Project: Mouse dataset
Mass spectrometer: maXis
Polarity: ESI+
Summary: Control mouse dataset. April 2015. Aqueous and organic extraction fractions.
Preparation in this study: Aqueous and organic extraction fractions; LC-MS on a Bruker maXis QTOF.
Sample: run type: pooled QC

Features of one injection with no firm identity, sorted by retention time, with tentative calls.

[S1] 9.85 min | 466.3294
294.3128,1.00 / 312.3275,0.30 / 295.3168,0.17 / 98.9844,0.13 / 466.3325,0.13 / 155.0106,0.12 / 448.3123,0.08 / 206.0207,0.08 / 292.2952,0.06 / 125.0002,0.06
Composition C23H49NO6P+; not identified further. A better scan would help confirm this.

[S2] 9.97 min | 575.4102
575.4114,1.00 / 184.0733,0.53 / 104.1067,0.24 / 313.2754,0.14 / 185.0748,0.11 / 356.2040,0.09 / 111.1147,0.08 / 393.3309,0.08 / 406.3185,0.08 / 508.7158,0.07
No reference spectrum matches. No formula scored well. Fragments with one fitting formula: 104.1067 C5H14NO+. Often a marker: 104.1067 (choline); isomers are possible.

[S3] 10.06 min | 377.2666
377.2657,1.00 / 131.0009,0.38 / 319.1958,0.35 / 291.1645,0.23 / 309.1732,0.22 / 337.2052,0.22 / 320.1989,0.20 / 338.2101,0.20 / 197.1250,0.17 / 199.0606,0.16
Ion formula probably C23H37O4+. A better scan would help confirm this. Much of the strong signal is not assigned to this ion.
